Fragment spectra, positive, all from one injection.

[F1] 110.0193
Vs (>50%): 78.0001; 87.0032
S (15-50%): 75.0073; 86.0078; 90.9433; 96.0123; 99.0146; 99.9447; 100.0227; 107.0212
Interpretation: Probably not a sample metabolite as such: magnesium adduct ion, MgC2H7O2Na+. This scan alone may not settle the call. (p = 0.80). Elutes at 3.3 min.

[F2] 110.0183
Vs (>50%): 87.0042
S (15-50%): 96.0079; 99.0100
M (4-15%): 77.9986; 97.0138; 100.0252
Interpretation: Probably not a sample metabolite as such: magnesium adduct ion, MgC2H7O2Na+. (p = 0.81). Elutes at 3.4 min.

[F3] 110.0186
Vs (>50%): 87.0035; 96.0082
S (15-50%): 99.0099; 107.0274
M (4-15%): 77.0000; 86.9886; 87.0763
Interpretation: Probably not a sample metabolite as such: magnesium adduct ion, MgC2H7O2Na+. This scan alone may not settle the call. (p = 0.80). Elutes at 3.4 min.

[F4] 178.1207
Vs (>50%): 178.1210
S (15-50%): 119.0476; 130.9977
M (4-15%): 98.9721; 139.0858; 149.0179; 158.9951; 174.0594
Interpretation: Ion formula probably C11H16NO+. This scan alone may not settle the call. Elutes at 3.4 min.

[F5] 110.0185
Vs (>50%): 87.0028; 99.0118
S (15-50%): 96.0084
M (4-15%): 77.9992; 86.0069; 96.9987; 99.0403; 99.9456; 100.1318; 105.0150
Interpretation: Probably not a sample metabolite as such: magnesium adduct ion, MgC2H7O2Na+. (p = 0.81). Elutes at 3.5 min.

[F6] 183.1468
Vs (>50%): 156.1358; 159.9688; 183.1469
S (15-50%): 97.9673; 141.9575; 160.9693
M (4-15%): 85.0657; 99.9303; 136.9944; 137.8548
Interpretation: Losses from the precursor: HCN to 156.1358. No confident formula. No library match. Elutes at 3.5 min.

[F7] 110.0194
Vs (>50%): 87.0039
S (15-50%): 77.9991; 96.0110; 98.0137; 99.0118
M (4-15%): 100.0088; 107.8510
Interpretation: Probably not a sample metabolite as such: magnesium adduct ion, MgC2H7O2Na+. (p = 0.81). Elutes at 3.5 min.

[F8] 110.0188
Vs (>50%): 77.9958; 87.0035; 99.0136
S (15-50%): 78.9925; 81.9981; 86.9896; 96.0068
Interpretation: Probably not a sample metabolite as such: magnesium adduct ion, MgC2H7O2Na+. (p = 0.81). Elutes at 3.5 min.

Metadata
Acquired on: maXis
This injection: run type: blank
Project: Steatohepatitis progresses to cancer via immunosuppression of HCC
